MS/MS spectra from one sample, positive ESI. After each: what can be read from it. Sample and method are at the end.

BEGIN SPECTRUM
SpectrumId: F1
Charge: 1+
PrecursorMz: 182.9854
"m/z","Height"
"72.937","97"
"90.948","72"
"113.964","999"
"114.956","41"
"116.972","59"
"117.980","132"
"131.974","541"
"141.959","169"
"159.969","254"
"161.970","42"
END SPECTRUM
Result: Reads as inorganic or metal-containing ion. Estimated probability 0.80. Retention time: 5.7 min.

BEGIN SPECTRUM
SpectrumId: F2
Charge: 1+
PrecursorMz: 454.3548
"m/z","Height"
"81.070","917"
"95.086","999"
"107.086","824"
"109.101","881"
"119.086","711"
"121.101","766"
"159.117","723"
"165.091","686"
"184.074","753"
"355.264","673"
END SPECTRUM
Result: Low-mass fragments fit 159.117 C12H15+, 121.101 C9H13+, 119.086 C9H11+, 109.101 C8H13+, 107.086 C8H11+, 95.086 C7H11+, 81.070 C6H9+. Candidate ion formulas, none certain: C26H48NO5+, score 0.45. Retention time: 4.5 min.

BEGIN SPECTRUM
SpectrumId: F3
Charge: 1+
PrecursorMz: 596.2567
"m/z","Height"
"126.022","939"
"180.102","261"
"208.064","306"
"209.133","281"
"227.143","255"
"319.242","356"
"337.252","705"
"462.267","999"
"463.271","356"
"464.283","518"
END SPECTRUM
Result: [M+H]+ of C26H45NO10S2; a weak lead is 3-Sulfocholyltaurine, CC(CCC(=O)NCCS(=O)(=O)O)C1CCC2C3C(O)CC4CC(OS(=O)(=O)O)CCC4(C)C3CC(O)C12C or something close to it. Class: Steroids and steroid derivatives. Estimated probability 0.52. Retention time: 4.9 min.
Possible structures for C26H45NO10S2 [M+H]+ (probability): 3-Sulfocholyltaurine, CC(CCC(=O)NCCS(=O)(=O)O)C1CCC2C3C(O)CC4CC(OS(=O)(=O)O)CCC4(C)C3CC(O)C12C: 0.18; CC(CCC(=O)NCCS(=O)(=O)O)C1CCC2C3C(OS(=O)(=O)O)CC4CC(O)CCC4(C)C3CC(O)C12C: 0.09; CC(CCC(=O)NCCS(=O)(=O)O)C1CCC2C3C(OS(=O)(=O)O)C(O)C4CC(O)CCC4(C)C3CCC12C: 0.05; none of these: 0.68
Peak assignments: 464.283: C22H42NO9+ loss of C4H4OS2; 337.252: C24H33O+; 319.242: C24H31+; 227.143: C16H19O+; 209.133: C16H17+; 208.064: C7H14NO4S+; 180.102: C10H14NO2+; 126.022: C2H8NO3S+

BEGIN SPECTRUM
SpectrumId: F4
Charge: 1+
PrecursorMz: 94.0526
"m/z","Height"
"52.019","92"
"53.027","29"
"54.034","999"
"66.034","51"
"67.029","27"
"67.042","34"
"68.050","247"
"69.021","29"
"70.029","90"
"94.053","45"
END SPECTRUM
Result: Low-mass fragments fit 66.034 C4H4N+, 54.034 C3H4N+, 52.019 C3H2N+. Retention time: 6.0 min.

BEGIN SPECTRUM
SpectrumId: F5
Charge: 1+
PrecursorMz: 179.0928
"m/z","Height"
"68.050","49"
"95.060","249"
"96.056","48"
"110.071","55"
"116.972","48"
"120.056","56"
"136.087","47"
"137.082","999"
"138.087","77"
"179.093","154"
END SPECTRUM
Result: C8H11N4O+; most likely C8H10N4O as [M+H]+. No structure assigned. Estimated probability 0.85. Retention time: 5.9 min.
Peak assignments: 179.093: precursor; 137.082: C6H9N4+ loss of C2H2O; 136.087: C7H10N3+ loss of HNCO; 120.056: C6H6N3+ loss of C2H5NO; 110.071: C5H8N3+ loss of C3H3NO; 96.056: C4H6N3+ loss of C4H5NO; 95.060: C5H7N2+ loss of C3H4N2O; 68.050: C4H6N+ loss of C4H5N3O

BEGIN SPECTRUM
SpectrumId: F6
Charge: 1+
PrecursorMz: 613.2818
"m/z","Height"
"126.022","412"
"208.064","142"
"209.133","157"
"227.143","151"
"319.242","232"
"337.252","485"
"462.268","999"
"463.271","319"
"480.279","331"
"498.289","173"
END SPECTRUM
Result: [M+NH4]+ of C26H45NO10S2; a weak lead is 3-Sulfocholyltaurine, CC(CCC(=O)NCCS(=O)(=O)O)C1CCC2C3C(O)CC4CC(OS(=O)(=O)O)CCC4(C)C3CC(O)C12C or something close to it. Class: Steroids and steroid derivatives. Estimated probability 0.52. Retention time: 4.8 min.
Possible structures for C26H45NO10S2 [M+NH4]+ (probability): 3-Sulfocholyltaurine, CC(CCC(=O)NCCS(=O)(=O)O)C1CCC2C3C(O)CC4CC(OS(=O)(=O)O)CCC4(C)C3CC(O)C12C: 0.28; CC(CCC(=O)NCCS(=O)(=O)O)C1CCC2C3C(OS(=O)(=O)O)CC4CC(O)CCC4(C)C3CC(O)C12C: 0.14; CC(CCC(=O)NCCS(=O)(=O)O)C1CCC2C3C(O)CC4CC(O)CCC4(C)C3CC(OS(=O)(=O)O)C12C (in silico): 0.03; none of these: 0.55
Peak assignments: 498.289: C23H48NO6S2+ loss of C3HNO4; 227.143: C16H19O+; 208.064: C7H14NO4S+; 126.022: C2H8NO3S+

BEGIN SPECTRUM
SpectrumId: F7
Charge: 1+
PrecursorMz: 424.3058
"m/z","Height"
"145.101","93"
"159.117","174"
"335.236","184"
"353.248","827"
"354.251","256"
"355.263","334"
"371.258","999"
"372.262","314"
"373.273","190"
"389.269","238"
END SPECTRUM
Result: Likely 3-Dehydrocholic acid, CC(CCC(=O)O)C1CCC2C3C(O)CC4CC(=O)CCC4(C)C3CC(O)C12C or a close isomer (C24H38O5, [M+NH4]+). Class: Steroids and steroid derivatives. Estimated probability 0.85. Retention time: 4.2 min.
Possible structures for C24H38O5 [M+NH4]+ (probability): 3-Dehydrocholic acid, CC(CCC(=O)O)C1CCC2C3C(O)CC4CC(=O)CCC4(C)C3CC(O)C12C: 0.38; none of these: 0.62
Peak assignments: 389.269: C24H37O4+ loss of H2O + NH3; 371.258: C24H35O3+ loss of 2 H2O + NH3; 353.248: C24H33O2+ loss of H9NO3; 335.236: C24H31O+ loss of H11NO4; 159.117: C12H15+; 145.101: C11H13+

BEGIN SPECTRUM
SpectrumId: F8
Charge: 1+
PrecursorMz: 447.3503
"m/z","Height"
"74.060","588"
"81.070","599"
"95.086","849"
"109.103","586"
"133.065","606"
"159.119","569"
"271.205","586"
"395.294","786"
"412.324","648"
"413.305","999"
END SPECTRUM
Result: Best ion formula, uncertain: C28H47O4+. A better scan would help confirm this. Estimated probability 0.59. Retention time: 4.8 min.
Possible structures for C28H46O4 [M+H]+ (probability): C=C(CCC(C)C1CCC2C3CC(=O)C4(O)CC(O)CC(O)C4(C)C3CCC12C)C(C)C: 0.17; C=C1C(=CC=C2CCCC3(C)C2CCC3C(C)COCCCC(C)(C)O)CC(O)CC1O: 0.03; none of these: 0.80
Peak assignments: 413.305: C27H41O3+ loss of CH6O; 395.294: C27H39O2+ loss of CH8O2; 271.205: C19H27O+ loss of C9H20O3; 133.065: C9H9O+; 109.103: C8H13+; 95.086: C7H11+; 81.070: C6H9+

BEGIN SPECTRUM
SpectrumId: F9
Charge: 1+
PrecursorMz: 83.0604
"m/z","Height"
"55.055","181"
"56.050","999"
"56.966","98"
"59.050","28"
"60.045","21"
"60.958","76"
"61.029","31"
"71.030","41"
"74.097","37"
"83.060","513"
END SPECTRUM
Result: Tentatively Fomepizole, Cc1cn[nH]c1 (C4H6N2, [M+H]+). Class: Azoles. A better scan would help confirm this. Estimated probability 0.64. Retention time: 5.1 min.
Possible structures for C4H6N2 [M+H]+ (probability): Fomepizole, Cc1cn[nH]c1: 0.64; 4-methylimidazole, Cc1cnc[nH]1: 0.05; none of these: 0.31
Peak assignments: 83.060: precursor; 56.050: C3H6N+ loss of HCN

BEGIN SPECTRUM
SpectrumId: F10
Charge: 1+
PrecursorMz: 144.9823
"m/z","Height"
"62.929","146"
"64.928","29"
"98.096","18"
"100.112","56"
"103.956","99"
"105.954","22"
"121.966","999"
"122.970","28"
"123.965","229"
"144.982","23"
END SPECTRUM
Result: Reads as inorganic or metal-containing ion. Estimated probability 0.80. Retention time: 5.5 min.

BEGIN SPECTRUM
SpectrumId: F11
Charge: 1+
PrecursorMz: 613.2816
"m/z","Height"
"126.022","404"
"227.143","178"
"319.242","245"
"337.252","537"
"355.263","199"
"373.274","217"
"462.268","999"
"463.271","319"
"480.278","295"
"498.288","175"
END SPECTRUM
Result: [M+NH4]+ of C26H45NO10S2; a weak lead is 3-Sulfocholyltaurine, CC(CCC(=O)NCCS(=O)(=O)O)C1CCC2C3C(O)CC4CC(OS(=O)(=O)O)CCC4(C)C3CC(O)C12C or something close to it. Class: Steroids and steroid derivatives. Estimated probability 0.52. Retention time: 4.4 min.
Possible structures for C26H45NO10S2 [M+NH4]+ (probability): 3-Sulfocholyltaurine, CC(CCC(=O)NCCS(=O)(=O)O)C1CCC2C3C(O)CC4CC(OS(=O)(=O)O)CCC4(C)C3CC(O)C12C: 0.28; CC(CCC(=O)NCCS(=O)(=O)O)C1CCC2C3C(OS(=O)(=O)O)CC4CC(O)CCC4(C)C3CC(O)C12C: 0.14; CC(CCC(=O)NCCS(=O)(=O)O)C1CCC2C3C(O)CC4CC(O)CCC4(C)C3CC(OS(=O)(=O)O)C12C (in silico): 0.03; none of these: 0.55
Peak assignments: 373.274: C24H37O3+; 355.263: C24H35O2+; 227.143: C16H19O+; 126.022: C2H8NO3S+

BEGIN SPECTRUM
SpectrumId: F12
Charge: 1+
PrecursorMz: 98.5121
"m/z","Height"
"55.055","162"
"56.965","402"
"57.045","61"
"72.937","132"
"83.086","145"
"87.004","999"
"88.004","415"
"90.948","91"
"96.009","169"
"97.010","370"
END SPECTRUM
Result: No annotation. Retention time: 4.9 min.

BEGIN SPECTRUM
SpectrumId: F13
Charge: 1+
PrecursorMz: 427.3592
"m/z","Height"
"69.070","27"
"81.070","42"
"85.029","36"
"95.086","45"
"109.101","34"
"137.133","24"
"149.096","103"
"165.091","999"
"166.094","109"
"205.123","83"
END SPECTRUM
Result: C29H47O2+; most likely C29H46O2 as [M+H]+. No structure assigned. Class: Prenol lipids. Estimated probability 0.71. Retention time: 5.5 min.
Possible structures for C29H46O2 [M+H]+ (probability): CC(C)=CCCC(C)=CCCC(C)CCCC1(C)CCc2c(C)c(O)c(C)c(C)c2O1: 0.46; CC(C)=CCCC(C)=CCCC(C)=CCCC(C)CCc1c(C)c(O)c(C)c(C)c1O: 0.06; none of these: 0.48
Peak assignments: 205.123: C13H17O2+; 165.091: C10H13O2+; 149.096: C10H13O+; 95.086: C7H11+; 81.070: C6H9+

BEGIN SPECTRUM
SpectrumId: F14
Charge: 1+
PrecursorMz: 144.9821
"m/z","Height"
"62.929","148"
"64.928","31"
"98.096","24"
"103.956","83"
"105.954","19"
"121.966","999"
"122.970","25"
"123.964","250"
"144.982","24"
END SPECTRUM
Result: Reads as inorganic or metal-containing ion. Estimated probability 0.80. Retention time: 5.2 min.

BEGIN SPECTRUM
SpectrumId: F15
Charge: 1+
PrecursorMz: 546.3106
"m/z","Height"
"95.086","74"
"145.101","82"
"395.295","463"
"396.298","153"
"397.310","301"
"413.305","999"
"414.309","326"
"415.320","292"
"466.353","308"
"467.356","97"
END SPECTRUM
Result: Best ion formula, uncertain: C27H48NO8S+. A better scan would help confirm this. Retention time: 4.5 min.

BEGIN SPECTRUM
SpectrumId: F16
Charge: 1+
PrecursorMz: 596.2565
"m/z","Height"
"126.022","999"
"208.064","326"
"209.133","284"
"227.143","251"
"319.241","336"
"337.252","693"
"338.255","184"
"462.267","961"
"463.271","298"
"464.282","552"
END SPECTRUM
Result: [M+H]+ of C26H45NO10S2; a weak lead is 3-Sulfocholyltaurine, CC(CCC(=O)NCCS(=O)(=O)O)C1CCC2C3C(O)CC4CC(OS(=O)(=O)O)CCC4(C)C3CC(O)C12C or something close to it. Class: Steroids and steroid derivatives. Estimated probability 0.52. Retention time: 4.5 min.
Possible structures for C26H45NO10S2 [M+H]+ (probability): 3-Sulfocholyltaurine, CC(CCC(=O)NCCS(=O)(=O)O)C1CCC2C3C(O)CC4CC(OS(=O)(=O)O)CCC4(C)C3CC(O)C12C: 0.18; CC(CCC(=O)NCCS(=O)(=O)O)C1CCC2C3C(OS(=O)(=O)O)CC4CC(O)CCC4(C)C3CC(O)C12C: 0.09; CC(CCC(=O)NCCS(=O)(=O)O)C1CCC2C3C(OS(=O)(=O)O)C(O)C4CC(O)CCC4(C)C3CCC12C: 0.05; none of these: 0.68
Peak assignments: 464.282: C22H42NO9+ loss of C4H4OS2; 337.252: C24H33O+; 319.241: C24H31+; 227.143: C16H19O+; 209.133: C16H17+; 208.064: C7H14NO4S+; 126.022: C2H8NO3S+

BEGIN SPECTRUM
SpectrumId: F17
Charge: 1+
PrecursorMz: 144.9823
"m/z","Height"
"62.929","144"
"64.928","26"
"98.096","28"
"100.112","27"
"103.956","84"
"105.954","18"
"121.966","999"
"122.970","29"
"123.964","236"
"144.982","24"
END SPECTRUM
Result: Reads as inorganic or metal-containing ion. Estimated probability 0.80. Retention time: 4.9 min.

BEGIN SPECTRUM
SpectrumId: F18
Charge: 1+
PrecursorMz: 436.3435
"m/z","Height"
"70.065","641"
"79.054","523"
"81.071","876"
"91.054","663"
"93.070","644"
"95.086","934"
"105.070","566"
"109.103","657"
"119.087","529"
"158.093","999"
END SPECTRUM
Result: Ion formula C26H46NO4+; adduct and structure open. A better scan would help confirm this. Estimated probability 0.98. Retention time: 5.0 min.
Peak assignments: 105.070: C8H9+; 95.086: C7H11+; 93.070: C7H9+; 91.054: C7H7+; 81.071: C6H9+; 79.054: C6H7+

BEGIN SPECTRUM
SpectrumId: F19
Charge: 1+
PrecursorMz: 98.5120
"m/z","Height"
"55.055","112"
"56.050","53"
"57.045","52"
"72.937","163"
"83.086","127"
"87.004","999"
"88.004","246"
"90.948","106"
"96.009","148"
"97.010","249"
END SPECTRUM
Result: Unassigned. Retention time: 5.3 min.

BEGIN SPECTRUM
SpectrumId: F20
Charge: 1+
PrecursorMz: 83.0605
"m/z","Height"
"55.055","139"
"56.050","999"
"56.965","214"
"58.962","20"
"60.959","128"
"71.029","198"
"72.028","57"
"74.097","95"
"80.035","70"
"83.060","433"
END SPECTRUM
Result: Tentatively Fomepizole, Cc1cn[nH]c1 (C4H6N2, [M+H]+). Class: Azoles. Estimated probability 0.67. Retention time: 4.9 min.
Possible structures for C4H6N2 [M+H]+ (probability): Fomepizole, Cc1cn[nH]c1: 0.67; 4-methylimidazole, Cc1cnc[nH]1: 0.07; none of these: 0.26
Peak assignments: 83.060: precursor; 56.050: C3H6N+ loss of HCN

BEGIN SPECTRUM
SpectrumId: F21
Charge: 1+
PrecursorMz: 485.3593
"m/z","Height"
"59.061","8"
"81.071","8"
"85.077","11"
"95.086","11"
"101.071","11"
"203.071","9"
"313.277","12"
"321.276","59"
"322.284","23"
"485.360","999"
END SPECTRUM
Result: Best ion formula, uncertain: C31H49O4+. A better scan would help confirm this. Retention time: 5.9 min.

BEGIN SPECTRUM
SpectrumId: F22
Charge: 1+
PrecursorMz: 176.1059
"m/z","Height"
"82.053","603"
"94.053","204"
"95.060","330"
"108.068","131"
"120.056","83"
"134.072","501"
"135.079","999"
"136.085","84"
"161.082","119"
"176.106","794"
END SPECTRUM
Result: Best ion formula, uncertain: C11H14NO+. This spectrum alone may not be enough to confirm it. Estimated probability 0.57. Retention time: 5.9 min.
Peak assignments: 176.106: precursor; 135.079: C9H11O+ loss of C2H3N; 134.072: C9H10O+•

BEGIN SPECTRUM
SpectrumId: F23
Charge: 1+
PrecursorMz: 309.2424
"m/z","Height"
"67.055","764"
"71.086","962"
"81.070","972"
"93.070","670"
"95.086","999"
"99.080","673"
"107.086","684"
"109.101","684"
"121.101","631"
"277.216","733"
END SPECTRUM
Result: Tentatively the lipid FA 18:3;O methyl ester (C19H32O3, [M+H]+). Estimated probability 0.62. Retention time: 5.3 min.
Peak assignments: 277.216: C18H29O2+ loss of CH4O; 121.101: C9H13+ loss of C10H20O3; 109.101: C8H13+; 107.086: C8H11+; 99.080: C6H11O+; 95.086: C7H11+; 93.070: C7H9+; 81.070: C6H9+; 71.086: C5H11+; 67.055: C5H7+

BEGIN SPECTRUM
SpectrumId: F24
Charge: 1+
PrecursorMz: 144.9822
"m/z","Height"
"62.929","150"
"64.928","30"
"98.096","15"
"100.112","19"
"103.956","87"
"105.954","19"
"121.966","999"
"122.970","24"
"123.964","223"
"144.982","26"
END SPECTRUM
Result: Reads as inorganic or metal-containing ion. Estimated probability 0.80. Retention time: 5.3 min.

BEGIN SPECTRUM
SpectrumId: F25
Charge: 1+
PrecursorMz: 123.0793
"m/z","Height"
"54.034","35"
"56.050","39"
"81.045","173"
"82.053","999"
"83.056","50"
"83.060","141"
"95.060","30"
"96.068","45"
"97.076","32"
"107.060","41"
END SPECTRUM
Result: Low-mass fragments fit 83.060 C4H7N2+, 81.045 C4H5N2+. Retention time: 5.8 min.

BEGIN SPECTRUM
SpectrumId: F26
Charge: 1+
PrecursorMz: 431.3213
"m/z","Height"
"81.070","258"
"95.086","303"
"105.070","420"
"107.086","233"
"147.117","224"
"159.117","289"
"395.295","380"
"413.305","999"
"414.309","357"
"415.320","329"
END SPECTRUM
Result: Low-mass fragments fit 159.117 C12H15+, 147.117 C11H15+, 107.086 C8H11+, 105.070 C8H9+, 95.086 C7H11+, 81.070 C6H9+. Retention time: 4.5 min.

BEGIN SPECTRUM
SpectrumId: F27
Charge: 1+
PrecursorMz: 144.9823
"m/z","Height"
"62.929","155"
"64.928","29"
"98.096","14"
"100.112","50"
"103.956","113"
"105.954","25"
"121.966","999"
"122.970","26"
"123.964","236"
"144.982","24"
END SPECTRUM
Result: Reads as inorganic or metal-containing ion. Estimated probability 0.80. Retention time: 5.7 min.

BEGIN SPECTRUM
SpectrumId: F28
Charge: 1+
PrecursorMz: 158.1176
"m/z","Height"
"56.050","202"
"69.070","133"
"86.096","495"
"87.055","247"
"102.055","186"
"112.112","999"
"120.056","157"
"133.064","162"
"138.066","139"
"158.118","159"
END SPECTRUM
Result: C8H16NO2+; most likely C8H15NO2 as [M+H]+. No structure assigned. Estimated probability 0.85. Retention time: 5.8 min.
Possible structures for C8H15NO2 [M+H]+ (probability): 2-methyl-4-(2-methylpropyl)-1,3-oxazolidin-5-one, CC(C)CC1NC(C)OC1=O: 0.19; none of these: 0.81
Peak assignments: 158.118: precursor; 112.112: C7H14N+ loss of CH2O2; 102.055: C4H8NO2+ loss of C4H8; 86.096: C5H12N+ loss of C3H4O2; 69.070: C5H9+ loss of C3H7NO2; 56.050: C3H6N+ loss of C5H10O2

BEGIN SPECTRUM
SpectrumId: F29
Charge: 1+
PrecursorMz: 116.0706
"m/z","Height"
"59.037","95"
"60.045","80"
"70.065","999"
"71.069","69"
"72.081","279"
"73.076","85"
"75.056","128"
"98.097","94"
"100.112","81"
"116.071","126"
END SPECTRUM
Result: [M+H]+ of C5H9NO2, probably Proline, O=C(O)C1CCCN1. Class: Carboxylic acids and derivatives. Estimated probability 0.71. Retention time: 6.0 min.
Possible structures for C5H9NO2 [M+H]+ (probability): Proline, O=C(O)C1CCCN1: 0.71; 2-(prop-1-enylamino)acetic acid, CC=CNCC(=O)O: 0.05; none of these: 0.24
Peak assignments: 116.071: precursor; 72.081: C4H10N+ loss of CO2; 70.065: C4H8N+ pyrrolinium (proline/pyrrolidine immonium); 60.045: C2H6NO+ loss of C3H4O

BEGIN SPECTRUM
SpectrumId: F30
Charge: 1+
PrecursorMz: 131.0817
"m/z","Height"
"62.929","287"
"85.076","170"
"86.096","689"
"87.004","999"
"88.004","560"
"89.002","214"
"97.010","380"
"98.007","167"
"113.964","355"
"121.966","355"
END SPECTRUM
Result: Ion formula C5H11N2O2+; adduct and structure open. A better scan would help confirm this. Much of the strong signal is not assigned to this ion. Retention time: 6.0 min.

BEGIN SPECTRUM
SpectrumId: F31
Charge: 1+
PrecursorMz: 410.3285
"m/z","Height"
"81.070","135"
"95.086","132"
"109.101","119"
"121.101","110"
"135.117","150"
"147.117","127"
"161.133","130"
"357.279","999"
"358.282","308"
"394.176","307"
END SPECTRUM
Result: Likely Deoxycholic acid, CC(CCC(=O)O)C1CCC2C3CCC4CC(O)CCC4(C)C3CC(O)C12C or a close isomer (C24H40O4, [M+NH4]+). Class: Steroids and steroid derivatives. Estimated probability 0.83. Retention time: 4.7 min.
Possible structures for C24H40O4 [M+NH4]+ (probability): Deoxycholic acid, CC(CCC(=O)O)C1CCC2C3CCC4CC(O)CCC4(C)C3CC(O)C12C: 0.40; Hyodeoxycholic acid, CC(CCC(=O)O)C1CCC2C3CC(O)C4CC(O)CCC4(C)C3CCC12C: 0.08; ChenoDeoxyCholic acid, CC(CCC(=O)O)C1CCC2C3C(O)CC4CC(O)CCC4(C)C3CCC12C: 0.08; CC(CCC(=O)O)C1CCC2C3CCC4CC(O)CCC4(C)C3C(O)CC12C: 0.04; 11beta,12beta-Dihydroxy-5beta-cholan-24-oic Acid, CC(CCC(=O)O)C1CCC2C3CCC4CCCCC4(C)C3C(O)C(O)C12C: 0.04; none of these: 0.36
Peak assignments: 357.279: C24H37O2+ loss of 2 H2O + NH3; 161.133: C12H17+; 147.117: C11H15+; 135.117: C10H15+; 121.101: C9H13+; 109.101: C8H13+; 95.086: C7H11+; 81.070: C6H9+

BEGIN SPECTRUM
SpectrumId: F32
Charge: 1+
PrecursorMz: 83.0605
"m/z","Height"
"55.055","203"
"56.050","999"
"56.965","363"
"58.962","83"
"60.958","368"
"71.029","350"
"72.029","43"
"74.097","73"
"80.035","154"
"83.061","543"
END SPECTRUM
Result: Tentatively Fomepizole, Cc1cn[nH]c1 (C4H6N2, [M+H]+). Retention time: 4.7 min.

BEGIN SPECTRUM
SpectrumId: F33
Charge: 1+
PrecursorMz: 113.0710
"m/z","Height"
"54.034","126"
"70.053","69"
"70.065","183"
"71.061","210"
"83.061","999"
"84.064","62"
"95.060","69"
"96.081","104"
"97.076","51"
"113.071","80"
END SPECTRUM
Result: C5H9N2O+; most likely C5H8N2O as [M+H]+. No structure assigned. Estimated probability 0.78. Retention time: 5.8 min.
Peak assignments: 113.071: precursor; 95.060: C5H7N2+ loss of H2O; 83.061: C4H7N2+ loss of CH2O; 71.061: C3H7N2+ loss of C2H2O; 70.065: C4H8N+ loss of HNCO; 54.034: C3H4N+ loss of C2H5NO

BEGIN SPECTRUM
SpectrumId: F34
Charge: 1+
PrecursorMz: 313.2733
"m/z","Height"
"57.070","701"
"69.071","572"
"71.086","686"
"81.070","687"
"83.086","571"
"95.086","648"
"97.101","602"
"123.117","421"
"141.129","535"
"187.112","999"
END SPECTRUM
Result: C19H37O3+; most likely C19H36O3 as [M+H]+. No structure assigned. Estimated probability 0.70. Retention time: 5.8 min.
Peak assignments: 123.117: C9H15+ loss of C10H22O3; 97.101: C7H13+; 95.086: C7H11+; 83.086: C6H11+; 81.070: C6H9+; 71.086: C5H11+; 69.071: C5H9+; 57.070: C4H9+

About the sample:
Species: Mus musculus
Mass spectrometer: Q-Exactive
Preparation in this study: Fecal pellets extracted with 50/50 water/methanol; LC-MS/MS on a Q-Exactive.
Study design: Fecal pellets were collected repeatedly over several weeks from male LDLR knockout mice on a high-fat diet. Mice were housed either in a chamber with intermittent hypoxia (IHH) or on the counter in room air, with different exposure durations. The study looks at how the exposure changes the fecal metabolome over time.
Genotype: LDLR knockout
Treatment: room air control
Latitude and longitude as deposited: 32.84 N, 117.26 W
Extract: 50/50 water/methanol
Medium: high-fat diet
Time: collection 4
Material: feces
Dose: 8 weeks
Cage: 3
Setting: On counter
Study: Mouse Fecal Metabolites
Keywords: Mouse, Fecal, Feces
